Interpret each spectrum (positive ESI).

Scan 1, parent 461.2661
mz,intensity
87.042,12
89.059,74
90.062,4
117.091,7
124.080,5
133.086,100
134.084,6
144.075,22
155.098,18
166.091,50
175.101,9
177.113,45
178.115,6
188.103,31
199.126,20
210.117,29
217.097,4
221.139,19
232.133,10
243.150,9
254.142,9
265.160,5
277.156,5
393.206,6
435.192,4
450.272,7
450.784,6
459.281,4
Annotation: By mass alone: 133.086 C6H13O3+, 117.091 C6H13O2+, 89.059 C4H9O2+. It comes off at 202 s.

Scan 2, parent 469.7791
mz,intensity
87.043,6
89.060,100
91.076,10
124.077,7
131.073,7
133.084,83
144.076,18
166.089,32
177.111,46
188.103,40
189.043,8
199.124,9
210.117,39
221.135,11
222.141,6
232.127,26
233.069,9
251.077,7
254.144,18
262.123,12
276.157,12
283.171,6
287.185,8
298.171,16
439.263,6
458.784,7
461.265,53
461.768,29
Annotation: By mass alone: 144.076 C5H10N3O2+, 89.060 C4H9O2+, 87.043 C4H7O2+. It comes off at 200 s.

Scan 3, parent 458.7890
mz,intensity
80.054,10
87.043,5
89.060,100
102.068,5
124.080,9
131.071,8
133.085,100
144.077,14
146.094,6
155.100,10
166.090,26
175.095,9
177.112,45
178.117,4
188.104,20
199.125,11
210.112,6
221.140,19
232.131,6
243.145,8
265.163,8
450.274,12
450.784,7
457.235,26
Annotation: By mass alone: 133.085 C6H13O3+, 89.060 C4H9O2+. It comes off at 200 s.

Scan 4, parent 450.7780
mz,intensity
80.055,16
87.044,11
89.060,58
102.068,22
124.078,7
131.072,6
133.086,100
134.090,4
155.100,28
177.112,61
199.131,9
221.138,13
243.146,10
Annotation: By mass alone: 133.086 C6H13O3+, 89.060 C4H9O2+, 87.044 C4H7O2+. It comes off at 201 s.

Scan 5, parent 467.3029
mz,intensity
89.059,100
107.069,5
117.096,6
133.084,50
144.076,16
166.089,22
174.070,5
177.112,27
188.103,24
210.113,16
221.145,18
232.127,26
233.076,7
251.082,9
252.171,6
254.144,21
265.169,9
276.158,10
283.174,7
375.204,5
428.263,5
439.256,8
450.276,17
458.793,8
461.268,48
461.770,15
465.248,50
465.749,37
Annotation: Precursor loses NH3 to 450.276. By mass alone: 144.076 C5H10N3O2+, 89.059 C4H9O2+. It comes off at 200 s.

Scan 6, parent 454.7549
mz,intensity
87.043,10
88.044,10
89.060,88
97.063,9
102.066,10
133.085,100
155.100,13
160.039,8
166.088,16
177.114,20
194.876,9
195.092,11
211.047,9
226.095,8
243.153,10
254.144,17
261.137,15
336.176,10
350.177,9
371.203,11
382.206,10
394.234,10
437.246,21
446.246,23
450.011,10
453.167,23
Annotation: By mass alone: 133.085 C6H13O3+, 102.066 C3H8N3O+, 89.060 C4H9O2+, 87.043 C4H7O2+. It comes off at 199 s.

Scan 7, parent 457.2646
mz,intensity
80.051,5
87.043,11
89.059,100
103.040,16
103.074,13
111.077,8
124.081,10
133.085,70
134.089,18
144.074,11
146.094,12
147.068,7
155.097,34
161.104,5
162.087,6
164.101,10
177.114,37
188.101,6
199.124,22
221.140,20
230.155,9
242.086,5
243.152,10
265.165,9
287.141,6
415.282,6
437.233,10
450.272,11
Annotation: The ion is C20H41O11+. This scan alone may not settle the call. It comes off at 202 s.

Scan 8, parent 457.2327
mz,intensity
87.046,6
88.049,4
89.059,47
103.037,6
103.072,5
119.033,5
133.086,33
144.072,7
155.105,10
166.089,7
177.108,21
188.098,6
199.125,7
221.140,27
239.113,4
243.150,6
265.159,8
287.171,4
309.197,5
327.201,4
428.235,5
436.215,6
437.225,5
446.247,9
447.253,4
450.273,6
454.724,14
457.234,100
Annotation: Tentative composition C25H33N2O6+. Another ion of the same compound would help confirm this. It comes off at 199 s.

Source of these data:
Organism or sample type: Homo sapiens
Instrument: maXis impact HD
Material: stool (fecal swab)
Method: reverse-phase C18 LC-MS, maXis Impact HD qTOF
Extract: 90% ethanol-water
Project: American Gut Phase 1 - Metabolomics
